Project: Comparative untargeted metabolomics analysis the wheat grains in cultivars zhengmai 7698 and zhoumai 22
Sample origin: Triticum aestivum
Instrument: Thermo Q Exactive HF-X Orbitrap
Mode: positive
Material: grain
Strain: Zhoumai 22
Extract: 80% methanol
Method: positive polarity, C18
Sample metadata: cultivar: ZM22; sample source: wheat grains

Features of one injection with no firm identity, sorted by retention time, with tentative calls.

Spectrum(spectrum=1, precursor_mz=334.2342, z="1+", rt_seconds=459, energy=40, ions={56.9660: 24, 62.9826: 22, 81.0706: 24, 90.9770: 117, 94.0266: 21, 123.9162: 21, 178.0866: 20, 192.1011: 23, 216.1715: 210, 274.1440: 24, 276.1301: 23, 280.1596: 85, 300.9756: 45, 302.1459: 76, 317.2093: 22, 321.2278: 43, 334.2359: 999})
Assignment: Small ions: 81.0706 C6H9+. No confident formula. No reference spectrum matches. The spectrum may be mixed.

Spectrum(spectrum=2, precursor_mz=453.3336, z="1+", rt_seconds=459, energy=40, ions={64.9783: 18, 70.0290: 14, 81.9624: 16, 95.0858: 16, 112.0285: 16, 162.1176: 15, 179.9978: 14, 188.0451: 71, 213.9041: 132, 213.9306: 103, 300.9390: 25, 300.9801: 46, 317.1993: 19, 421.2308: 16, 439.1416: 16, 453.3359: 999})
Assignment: Small ions: 95.0858 C7H11+, 70.0290 C3H4NO+. No confident formula. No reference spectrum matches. The spectrum may be mixed.

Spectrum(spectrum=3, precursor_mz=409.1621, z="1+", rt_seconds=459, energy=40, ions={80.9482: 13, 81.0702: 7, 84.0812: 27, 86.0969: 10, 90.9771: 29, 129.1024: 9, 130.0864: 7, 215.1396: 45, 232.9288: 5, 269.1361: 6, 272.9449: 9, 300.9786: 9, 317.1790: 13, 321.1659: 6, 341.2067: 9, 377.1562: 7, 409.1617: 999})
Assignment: Small ions: 86.0969 C5H12N+, 84.0812 C5H10N+, 81.0702 C6H9+. Often a marker: 86.0969 (leucine or isoleucine immonium), 84.0812 (lysine or pipecolate immonium); isomers are possible. No confident formula. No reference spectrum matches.

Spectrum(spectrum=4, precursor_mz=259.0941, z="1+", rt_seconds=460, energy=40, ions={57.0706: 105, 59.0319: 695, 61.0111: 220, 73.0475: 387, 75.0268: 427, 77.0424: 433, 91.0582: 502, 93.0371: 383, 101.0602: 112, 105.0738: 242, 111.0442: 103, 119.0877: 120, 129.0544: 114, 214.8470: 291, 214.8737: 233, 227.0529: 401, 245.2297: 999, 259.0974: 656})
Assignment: Small ions: 111.0442 C6H7O2+, 101.0602 C5H9O2+, 57.0706 C4H9+. No confident formula. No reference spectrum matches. The spectrum may be mixed.

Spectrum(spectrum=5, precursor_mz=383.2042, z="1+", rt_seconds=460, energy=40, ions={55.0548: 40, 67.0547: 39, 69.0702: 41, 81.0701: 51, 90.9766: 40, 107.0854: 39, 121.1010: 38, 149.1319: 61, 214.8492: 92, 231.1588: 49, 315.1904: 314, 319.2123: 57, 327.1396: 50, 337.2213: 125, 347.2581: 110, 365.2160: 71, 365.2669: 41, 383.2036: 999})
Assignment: Best ion formula, uncertain: C18H32NaO7+. A better scan would help confirm this. The spectrum may be mixed.

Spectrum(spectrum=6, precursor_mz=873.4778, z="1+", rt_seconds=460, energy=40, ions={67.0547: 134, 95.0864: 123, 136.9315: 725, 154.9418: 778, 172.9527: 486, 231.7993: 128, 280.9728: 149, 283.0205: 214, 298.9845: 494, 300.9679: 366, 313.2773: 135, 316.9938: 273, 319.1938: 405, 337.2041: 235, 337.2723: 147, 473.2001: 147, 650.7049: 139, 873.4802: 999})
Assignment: Small ions: 95.0864 C7H11+, 67.0547 C5H7+. No confident formula. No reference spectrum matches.

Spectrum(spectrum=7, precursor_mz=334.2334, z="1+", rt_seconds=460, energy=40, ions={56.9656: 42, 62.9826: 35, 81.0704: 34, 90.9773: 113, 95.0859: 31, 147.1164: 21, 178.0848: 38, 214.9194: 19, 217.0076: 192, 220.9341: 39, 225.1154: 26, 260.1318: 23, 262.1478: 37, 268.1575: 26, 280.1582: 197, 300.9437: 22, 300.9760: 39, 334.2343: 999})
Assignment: Small ions: 95.0859 C7H11+, 81.0704 C6H9+. No confident formula. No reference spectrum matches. The spectrum may be mixed.

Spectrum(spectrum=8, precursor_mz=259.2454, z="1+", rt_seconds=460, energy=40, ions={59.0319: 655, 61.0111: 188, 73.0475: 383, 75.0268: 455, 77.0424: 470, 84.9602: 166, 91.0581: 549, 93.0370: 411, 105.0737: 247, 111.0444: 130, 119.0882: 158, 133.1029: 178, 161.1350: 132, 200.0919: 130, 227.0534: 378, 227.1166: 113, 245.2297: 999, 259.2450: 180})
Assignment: No confident formula. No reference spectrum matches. The spectrum may be mixed.

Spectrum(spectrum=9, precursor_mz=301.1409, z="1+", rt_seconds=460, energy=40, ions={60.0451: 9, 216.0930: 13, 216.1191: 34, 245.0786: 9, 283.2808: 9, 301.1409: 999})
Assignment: Composition C16H22NaO4+; not identified further. A better scan would help confirm this.

Spectrum(spectrum=10, precursor_mz=200.2010, z="1+", rt_seconds=460, energy=40, ions={55.0547: (8, "C4H7+ loss of C8H19NO"), 57.0706: (68, "C4H9+ loss of C8H17NO"), 67.0547: (7, "C5H7+ loss of C7H19NO"), 69.0706: (11, "C5H9+ loss of C7H17NO"), 71.0498: (11, "C4H7O+ loss of C8H19N"), 71.0862: (21, "C5H11+ loss of C7H15NO"), 74.0606: (24, "C3H8NO+ loss of C9H18"), 81.0706: (10, "C6H9+ loss of C6H17NO"), 83.0860: (9, "C6H11+ loss of C6H15NO"), 88.0762: (103, "C4H10NO+ loss of C8H16"), 95.0857: (6, "C7H11+ loss of C5H15NO"), 97.1010: (7, "C7H13+ loss of C5H13NO"), 100.0759: (8, "C5H10NO+ loss of C7H16"), 102.0917: (57, "C5H12NO+ loss of C7H14"), 109.1008: (7, "C8H13+ loss of C4H13NO"), 116.1071: (19, "C6H14NO+ loss of C6H12"), 130.1220: 6, 200.2007: (999, "C12H26NO+ precursor")})
Assignment: [M+H]+ of C12H25NO; probably Dodecanamide, CCCCCCCCCCCC(N)=O or a near isomer. Class: Fatty Acyls. Estimated probability 0.76.
Chance of each structure for C12H25NO [M+H]+: Dodecanamide, CCCCCCCCCCCC(N)=O, p=0.76; not listed, p=0.24

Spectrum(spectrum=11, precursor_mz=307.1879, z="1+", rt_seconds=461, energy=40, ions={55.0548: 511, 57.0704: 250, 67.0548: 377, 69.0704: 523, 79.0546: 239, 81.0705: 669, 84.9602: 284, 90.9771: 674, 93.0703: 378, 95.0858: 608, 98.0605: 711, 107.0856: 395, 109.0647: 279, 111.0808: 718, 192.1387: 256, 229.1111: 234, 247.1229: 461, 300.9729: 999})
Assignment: Small ions: 111.0808 C7H11O+, 107.0856 C8H11+, 98.0605 C5H8NO+, 95.0858 C7H11+, 93.0703 C7H9+, 81.0705 C6H9+, 79.0546 C6H7+, 69.0704 C5H9+, 67.0548 C5H7+, 57.0704 C4H9+, 55.0548 C4H7+. No confident formula. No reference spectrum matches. The spectrum may be mixed.

Spectrum(spectrum=12, precursor_mz=281.1723, z="1+", rt_seconds=461, energy=40, ions={55.0549: (94, "C4H7+"), 57.0707: (59, "C4H9+"), 67.0549: (97, "C5H7+"), 69.0705: (140, "C5H9+"), 81.0703: (137, "C6H9+"), 82.9454: 70, 83.0860: (102, "C6H11+ loss of C8H15NaO4"), 84.0687: 71, 95.0861: (134, "C7H11+ loss of C7H15NaO4"), 96.0891: 45, 97.0764: 136, 97.1016: (64, "C7H13+ loss of C7H13NaO4"), 107.0857: (53, "C8H11+ loss of C6H15NaO4"), 109.1013: (85, "C8H13+ loss of C6H13NaO4"), 246.2302: 88, 264.2406: 131, 266.9998: 42, 281.1733: (999, "C14H26NaO4+ precursor")})
Assignment: Best ion formula, uncertain: C14H26NaO4+. A better scan would help confirm this. Estimated probability 0.87. The spectrum may be mixed.
Chance of each structure for C14H26O4 [M+Na]+: Tetradecanedioic acid, O=C(O)CCCCCCCCCCCCC(=O)O, p=0.12; not listed, p=0.88

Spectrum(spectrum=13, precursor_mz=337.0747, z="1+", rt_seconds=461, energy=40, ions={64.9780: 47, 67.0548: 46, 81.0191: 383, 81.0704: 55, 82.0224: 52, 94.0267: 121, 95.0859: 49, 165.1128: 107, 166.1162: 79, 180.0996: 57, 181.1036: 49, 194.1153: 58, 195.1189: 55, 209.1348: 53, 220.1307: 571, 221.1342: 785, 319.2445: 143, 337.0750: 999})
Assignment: Small ions: 95.0859 C7H11+, 81.0704 C6H9+, 67.0548 C5H7+. No confident formula. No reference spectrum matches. The spectrum may be mixed.

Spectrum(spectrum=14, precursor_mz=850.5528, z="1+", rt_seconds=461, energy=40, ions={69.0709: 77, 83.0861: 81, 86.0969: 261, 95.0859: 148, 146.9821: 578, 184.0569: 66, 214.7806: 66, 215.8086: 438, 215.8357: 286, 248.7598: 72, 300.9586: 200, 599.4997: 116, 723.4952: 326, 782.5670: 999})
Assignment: Small ions: 95.0859 C7H11+, 86.0969 C5H12N+, 83.0861 C6H11+. Often a marker: 86.0969 (leucine or isoleucine immonium); isomers are possible. No confident formula. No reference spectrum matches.

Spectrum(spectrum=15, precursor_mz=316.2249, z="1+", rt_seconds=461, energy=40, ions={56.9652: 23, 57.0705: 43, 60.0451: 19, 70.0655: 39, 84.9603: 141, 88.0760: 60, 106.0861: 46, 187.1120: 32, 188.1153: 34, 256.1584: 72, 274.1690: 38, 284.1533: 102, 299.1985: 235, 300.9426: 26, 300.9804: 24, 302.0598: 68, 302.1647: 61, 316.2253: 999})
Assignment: Neutral losses: NH3 to 299.1985. Small ions: 106.0861 C4H12NO2+, 88.0760 C4H10NO+, 70.0655 C4H8N+, 60.0451 C2H6NO+, 57.0705 C4H9+. Often a marker: 70.0655 (proline immonium); isomers are possible. No confident formula. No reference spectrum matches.

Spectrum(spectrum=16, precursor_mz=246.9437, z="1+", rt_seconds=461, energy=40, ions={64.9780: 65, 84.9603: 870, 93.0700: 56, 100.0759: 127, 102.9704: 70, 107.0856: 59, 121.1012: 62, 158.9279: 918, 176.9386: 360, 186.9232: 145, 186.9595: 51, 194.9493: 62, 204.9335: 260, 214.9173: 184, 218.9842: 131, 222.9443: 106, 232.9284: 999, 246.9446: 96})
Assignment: Likely inorganic or metal-containing ion. Estimated probability 0.80.

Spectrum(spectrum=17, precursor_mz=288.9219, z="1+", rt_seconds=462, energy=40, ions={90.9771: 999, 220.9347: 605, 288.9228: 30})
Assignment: Likely inorganic or metal-containing ion. Estimated probability 0.80.

Spectrum(spectrum=18, precursor_mz=806.5667, z="1+", rt_seconds=462, energy=40, ions={67.0549: (250, "C5H7+"), 69.0705: (96, "C5H9+"), 71.0736: 108, 79.0547: (82, "C6H7+"), 81.0704: (285, "C6H9+"), 86.0970: (634, "C5H12N+"), 93.0704: (96, "C7H9+"), 95.0861: (176, "C7H11+"), 109.1017: (82, "C8H13+"), 121.1012: (59, "C9H13+"), 146.9818: (999, "C2H5NaO4P+"), 216.8220: 140, 216.8487: 144, 300.9721: 70, 623.5009: 585, 747.4943: (445, "C41H73NaO8P+ loss of C3H9N"), 748.4938: (72, "C40H72NNaO8P+ loss of C4H10"), 806.5664: (623, "C44H82NNaO8P+ precursor")})
Assignment: C44H82NNaO8P+; most likely C44H82NO8P as [M+Na]+. No structure assigned. Estimated probability 0.82.

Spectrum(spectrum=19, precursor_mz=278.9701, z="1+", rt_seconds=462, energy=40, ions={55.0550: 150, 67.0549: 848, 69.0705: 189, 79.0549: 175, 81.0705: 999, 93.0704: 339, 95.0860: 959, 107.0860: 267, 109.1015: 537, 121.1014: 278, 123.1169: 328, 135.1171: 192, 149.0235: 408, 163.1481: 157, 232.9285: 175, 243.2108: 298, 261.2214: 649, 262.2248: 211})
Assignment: Small ions: 69.0705 C5H9+, 67.0549 C5H7+, 55.0550 C4H7+. No confident formula. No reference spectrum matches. The spectrum may be mixed.

Spectrum(spectrum=20, precursor_mz=597.4120, z="1+", rt_seconds=462, energy=40, ions={55.0551: (29, "C4H7+"), 64.9782: 28, 67.0550: (79, "C5H7+"), 79.0548: (75, "C6H7+"), 81.0707: (96, "C6H9+"), 91.0546: (37, "C7H7+"), 93.0704: (55, "C7H9+"), 95.0859: (74, "C7H11+"), 107.0858: (36, "C8H11+"), 109.1016: (36, "C8H13+"), 121.1013: (37, "C9H13+"), 203.0538: (31, "C6H12NaO6+"), 245.0630: 45, 289.0530: 159, 300.9686: 113, 460.8658: 31, 553.3346: 38, 597.4122: (999, "C35H58NaO6+ precursor")})
Assignment: Composition C35H58NaO6+; not identified further. Estimated probability 0.96.

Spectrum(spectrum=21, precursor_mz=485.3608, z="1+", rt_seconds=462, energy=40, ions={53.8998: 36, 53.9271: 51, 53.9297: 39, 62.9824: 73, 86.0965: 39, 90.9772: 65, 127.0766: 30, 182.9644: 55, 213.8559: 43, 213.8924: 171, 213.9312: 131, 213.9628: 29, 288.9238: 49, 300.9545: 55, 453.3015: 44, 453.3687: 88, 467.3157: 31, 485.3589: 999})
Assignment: Small ions: 86.0965 C5H12N+. Often a marker: 86.0965 (leucine or isoleucine immonium); isomers are possible. No confident formula. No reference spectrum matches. The spectrum may be mixed.

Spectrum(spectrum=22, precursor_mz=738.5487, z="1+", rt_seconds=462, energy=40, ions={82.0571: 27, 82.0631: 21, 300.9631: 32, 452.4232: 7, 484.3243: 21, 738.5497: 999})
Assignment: Best ion formula, uncertain: C40H77NNaO9+. Another ion of the same compound would help confirm this.

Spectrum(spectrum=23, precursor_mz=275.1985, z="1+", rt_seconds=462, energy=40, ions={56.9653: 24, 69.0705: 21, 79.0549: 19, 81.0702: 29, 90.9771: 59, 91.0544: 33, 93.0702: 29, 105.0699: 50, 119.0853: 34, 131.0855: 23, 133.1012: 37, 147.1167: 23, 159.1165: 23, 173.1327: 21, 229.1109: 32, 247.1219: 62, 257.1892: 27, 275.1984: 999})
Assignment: Neutral losses: H2O to 257.1892. Small ions: 147.1167 C11H15+, 119.0853 C9H11+, 93.0702 C7H9+, 81.0702 C6H9+, 79.0549 C6H7+, 69.0705 C5H9+. No confident formula. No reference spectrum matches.

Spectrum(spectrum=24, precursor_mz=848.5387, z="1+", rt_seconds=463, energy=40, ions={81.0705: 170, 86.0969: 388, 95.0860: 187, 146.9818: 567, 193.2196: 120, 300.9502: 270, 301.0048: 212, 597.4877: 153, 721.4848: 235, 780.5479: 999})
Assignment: Small ions: 95.0860 C7H11+, 86.0969 C5H12N+, 81.0705 C6H9+. Often a marker: 86.0969 (leucine or isoleucine immonium); isomers are possible. No confident formula. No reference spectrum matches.

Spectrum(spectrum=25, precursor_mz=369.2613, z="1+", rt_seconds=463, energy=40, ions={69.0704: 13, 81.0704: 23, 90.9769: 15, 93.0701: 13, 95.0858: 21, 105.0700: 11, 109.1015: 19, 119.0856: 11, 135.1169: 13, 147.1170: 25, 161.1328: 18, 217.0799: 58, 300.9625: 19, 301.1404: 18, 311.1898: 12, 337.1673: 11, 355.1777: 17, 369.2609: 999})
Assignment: Small ions: 161.1328 C12H17+, 147.1170 C11H15+, 135.1169 C10H15+, 119.0856 C9H11+, 109.1015 C8H13+, 105.0700 C8H9+, 95.0858 C7H11+, 93.0701 C7H9+, 81.0704 C6H9+, 69.0704 C5H9+. No confident formula. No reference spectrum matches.
